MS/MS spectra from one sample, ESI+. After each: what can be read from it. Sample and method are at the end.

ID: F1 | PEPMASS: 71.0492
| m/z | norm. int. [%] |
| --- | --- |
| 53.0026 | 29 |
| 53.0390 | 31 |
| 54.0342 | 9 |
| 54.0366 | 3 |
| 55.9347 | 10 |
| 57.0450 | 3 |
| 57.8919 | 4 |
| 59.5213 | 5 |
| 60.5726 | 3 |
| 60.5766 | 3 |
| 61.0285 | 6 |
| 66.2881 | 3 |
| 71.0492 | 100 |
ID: Ion formula probably C4H7O+. A better scan would help confirm this. Elutes at 6.1 min.

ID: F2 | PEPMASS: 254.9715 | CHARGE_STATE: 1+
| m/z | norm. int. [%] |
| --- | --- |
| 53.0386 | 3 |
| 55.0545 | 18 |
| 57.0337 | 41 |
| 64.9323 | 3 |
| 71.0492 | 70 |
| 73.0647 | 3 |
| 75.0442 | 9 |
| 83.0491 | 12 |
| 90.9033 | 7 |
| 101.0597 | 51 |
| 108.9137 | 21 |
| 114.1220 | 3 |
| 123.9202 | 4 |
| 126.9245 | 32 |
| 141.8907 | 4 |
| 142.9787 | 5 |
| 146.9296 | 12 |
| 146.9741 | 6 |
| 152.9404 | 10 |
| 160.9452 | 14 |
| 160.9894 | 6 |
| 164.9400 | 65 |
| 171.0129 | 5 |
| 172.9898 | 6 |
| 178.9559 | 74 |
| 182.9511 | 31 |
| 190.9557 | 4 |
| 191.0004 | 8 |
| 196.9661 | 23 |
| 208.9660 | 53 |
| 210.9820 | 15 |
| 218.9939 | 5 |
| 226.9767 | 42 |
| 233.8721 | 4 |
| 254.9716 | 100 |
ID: Probably not a sample metabolite as such: iron adduct ion, FeC6H12O5Cl+. Confidence 0.82. Elutes at 6.1 min.

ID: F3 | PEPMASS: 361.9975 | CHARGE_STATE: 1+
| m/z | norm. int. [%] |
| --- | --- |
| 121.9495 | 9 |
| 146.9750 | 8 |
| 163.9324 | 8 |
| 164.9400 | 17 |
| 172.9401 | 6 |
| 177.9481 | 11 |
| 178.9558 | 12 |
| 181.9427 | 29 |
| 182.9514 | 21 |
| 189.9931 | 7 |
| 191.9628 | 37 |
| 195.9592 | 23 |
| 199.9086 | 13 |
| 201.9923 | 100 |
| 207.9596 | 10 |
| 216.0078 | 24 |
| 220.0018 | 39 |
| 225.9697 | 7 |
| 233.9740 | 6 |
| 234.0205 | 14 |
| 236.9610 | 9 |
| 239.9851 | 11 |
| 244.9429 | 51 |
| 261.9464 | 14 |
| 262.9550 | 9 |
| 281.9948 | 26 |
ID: Likely inorganic or metal-containing ion. Confidence 0.80. Elutes at 6.2 min.

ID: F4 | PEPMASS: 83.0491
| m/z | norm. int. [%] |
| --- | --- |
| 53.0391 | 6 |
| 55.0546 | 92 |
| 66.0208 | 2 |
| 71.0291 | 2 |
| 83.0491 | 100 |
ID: Likely formula C5H6O ([M+H]+, ion C5H7O+). Confidence 0.87. Elutes at 6.2 min.
Fragment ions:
- m/z 83.0491 precursor
- m/z 55.0546 C4H7+ (CO lost)
- m/z 53.0391 C4H5+ (CH2O lost)

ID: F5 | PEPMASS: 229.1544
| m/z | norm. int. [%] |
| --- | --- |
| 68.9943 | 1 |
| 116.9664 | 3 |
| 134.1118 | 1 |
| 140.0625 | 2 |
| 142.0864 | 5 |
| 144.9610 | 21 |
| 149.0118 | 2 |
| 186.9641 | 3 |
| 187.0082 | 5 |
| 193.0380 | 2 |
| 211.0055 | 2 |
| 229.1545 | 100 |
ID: Ion formula probably C11H21N2O3+. Another ion of the same compound would help confirm this. Elutes at 6.2 min.

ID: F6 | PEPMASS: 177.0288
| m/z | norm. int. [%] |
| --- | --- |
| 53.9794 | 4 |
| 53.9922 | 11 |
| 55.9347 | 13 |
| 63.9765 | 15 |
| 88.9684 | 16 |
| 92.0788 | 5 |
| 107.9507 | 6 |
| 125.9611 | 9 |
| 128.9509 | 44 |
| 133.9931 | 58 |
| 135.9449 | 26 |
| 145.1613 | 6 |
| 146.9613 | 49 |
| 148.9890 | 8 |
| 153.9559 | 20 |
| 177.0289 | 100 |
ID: Likely inorganic or metal-containing ion. Confidence 0.80. Elutes at 6.2 min.

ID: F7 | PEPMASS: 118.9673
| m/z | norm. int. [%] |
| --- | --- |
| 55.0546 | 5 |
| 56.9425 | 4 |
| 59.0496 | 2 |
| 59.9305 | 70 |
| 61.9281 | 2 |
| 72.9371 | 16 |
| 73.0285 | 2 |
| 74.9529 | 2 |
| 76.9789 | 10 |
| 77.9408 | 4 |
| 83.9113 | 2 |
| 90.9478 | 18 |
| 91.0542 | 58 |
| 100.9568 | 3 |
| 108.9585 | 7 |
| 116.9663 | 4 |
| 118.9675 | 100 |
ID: Likely inorganic or metal-containing ion. Confidence 0.80. Elutes at 6.2 min.

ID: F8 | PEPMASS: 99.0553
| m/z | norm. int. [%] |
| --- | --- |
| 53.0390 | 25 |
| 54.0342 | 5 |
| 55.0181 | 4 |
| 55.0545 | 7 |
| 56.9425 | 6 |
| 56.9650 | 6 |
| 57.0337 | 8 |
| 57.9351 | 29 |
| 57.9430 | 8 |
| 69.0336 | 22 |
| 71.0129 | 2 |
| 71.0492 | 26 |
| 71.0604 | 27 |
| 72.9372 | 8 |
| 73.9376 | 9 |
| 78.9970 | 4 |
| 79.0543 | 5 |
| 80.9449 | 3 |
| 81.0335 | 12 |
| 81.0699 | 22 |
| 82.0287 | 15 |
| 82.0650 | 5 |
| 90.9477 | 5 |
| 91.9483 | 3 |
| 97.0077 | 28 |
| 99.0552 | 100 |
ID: The ion is C4H7N2O+. Elutes at 6.3 min.

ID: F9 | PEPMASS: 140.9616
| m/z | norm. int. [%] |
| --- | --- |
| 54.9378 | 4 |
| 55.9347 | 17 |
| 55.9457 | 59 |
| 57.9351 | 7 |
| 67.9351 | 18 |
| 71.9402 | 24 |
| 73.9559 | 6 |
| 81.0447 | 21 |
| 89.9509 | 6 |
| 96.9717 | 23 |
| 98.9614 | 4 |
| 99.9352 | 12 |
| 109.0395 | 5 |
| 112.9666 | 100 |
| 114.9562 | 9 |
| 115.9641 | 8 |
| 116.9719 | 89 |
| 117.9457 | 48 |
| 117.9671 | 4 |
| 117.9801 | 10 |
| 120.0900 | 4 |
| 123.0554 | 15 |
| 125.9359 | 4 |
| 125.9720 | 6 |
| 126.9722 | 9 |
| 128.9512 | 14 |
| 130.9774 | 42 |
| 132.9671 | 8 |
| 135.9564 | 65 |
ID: Likely inorganic or metal-containing ion. Confidence 0.80. Elutes at 6.5 min.

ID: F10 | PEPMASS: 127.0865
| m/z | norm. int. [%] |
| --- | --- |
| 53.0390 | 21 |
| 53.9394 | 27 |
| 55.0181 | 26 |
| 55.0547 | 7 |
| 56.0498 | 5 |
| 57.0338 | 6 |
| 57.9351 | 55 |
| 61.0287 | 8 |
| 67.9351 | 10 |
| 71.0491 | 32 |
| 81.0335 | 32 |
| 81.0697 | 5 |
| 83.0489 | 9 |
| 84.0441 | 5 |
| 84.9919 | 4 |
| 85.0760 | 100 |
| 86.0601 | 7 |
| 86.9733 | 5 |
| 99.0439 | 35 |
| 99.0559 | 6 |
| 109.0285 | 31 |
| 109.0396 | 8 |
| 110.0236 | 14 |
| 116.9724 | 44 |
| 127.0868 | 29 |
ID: The ion is C6H11N2O+. Elutes at 6.5 min.

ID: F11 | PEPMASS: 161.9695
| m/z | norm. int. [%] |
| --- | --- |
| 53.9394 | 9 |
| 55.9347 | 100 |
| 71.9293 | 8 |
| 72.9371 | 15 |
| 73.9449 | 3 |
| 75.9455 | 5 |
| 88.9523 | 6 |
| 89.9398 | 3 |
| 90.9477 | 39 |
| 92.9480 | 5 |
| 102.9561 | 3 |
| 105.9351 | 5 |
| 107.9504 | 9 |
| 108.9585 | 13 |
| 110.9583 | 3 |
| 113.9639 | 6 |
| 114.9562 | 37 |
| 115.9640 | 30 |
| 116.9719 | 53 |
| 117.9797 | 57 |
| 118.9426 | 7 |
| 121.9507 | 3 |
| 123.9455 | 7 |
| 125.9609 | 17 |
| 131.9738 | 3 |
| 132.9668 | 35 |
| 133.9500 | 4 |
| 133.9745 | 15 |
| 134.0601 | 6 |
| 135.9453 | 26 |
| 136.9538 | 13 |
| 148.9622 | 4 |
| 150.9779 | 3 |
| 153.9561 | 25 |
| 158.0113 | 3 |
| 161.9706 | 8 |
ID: Likely inorganic or metal-containing ion. Confidence 0.80. Elutes at 6.7 min.

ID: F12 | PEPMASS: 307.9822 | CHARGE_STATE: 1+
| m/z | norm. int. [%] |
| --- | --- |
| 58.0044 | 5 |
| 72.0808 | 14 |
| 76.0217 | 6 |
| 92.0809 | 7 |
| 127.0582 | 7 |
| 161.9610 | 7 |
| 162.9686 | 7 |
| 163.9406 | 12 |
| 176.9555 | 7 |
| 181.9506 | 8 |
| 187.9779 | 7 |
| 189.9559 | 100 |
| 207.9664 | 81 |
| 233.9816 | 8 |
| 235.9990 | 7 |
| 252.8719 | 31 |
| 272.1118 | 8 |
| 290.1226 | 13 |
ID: Likely inorganic or metal-containing ion. Confidence 0.80. Elutes at 6.7 min.

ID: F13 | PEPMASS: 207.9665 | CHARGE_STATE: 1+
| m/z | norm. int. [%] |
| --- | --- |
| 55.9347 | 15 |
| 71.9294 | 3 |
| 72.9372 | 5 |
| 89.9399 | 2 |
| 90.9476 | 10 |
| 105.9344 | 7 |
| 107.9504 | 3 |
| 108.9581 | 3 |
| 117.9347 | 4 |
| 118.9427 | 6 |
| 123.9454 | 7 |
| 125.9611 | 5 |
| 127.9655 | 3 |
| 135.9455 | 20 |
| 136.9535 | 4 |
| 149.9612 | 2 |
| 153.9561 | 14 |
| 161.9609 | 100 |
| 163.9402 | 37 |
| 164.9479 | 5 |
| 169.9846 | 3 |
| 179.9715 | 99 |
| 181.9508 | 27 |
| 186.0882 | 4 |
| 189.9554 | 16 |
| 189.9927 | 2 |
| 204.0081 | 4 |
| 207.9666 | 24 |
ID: Likely inorganic or metal-containing ion. Confidence 0.80. Elutes at 6.7 min.

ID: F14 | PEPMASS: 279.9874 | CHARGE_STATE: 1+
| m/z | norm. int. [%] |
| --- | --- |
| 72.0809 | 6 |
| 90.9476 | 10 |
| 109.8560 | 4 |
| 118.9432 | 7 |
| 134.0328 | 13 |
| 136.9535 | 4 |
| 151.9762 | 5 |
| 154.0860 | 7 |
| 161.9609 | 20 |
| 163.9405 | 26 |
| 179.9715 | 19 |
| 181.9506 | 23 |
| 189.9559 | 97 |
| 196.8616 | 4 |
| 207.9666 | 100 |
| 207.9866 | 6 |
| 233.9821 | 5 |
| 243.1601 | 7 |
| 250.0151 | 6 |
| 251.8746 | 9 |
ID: Likely inorganic or metal-containing ion. Confidence 0.80. Elutes at 6.7 min.

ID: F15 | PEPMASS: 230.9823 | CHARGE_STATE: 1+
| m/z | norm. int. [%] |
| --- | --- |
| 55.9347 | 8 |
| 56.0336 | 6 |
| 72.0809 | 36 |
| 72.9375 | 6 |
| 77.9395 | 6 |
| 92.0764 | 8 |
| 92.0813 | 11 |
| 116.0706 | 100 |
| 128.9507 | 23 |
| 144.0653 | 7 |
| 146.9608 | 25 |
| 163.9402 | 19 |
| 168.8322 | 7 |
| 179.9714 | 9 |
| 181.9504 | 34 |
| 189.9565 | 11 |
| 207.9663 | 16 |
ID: Likely inorganic or metal-containing ion. Confidence 0.80. Elutes at 6.7 min.

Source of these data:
Organism or sample type: Homo sapiens
Sample: material: plasma; method: LC-MS/MS positive, data-dependent MS2 setting IE1
Project: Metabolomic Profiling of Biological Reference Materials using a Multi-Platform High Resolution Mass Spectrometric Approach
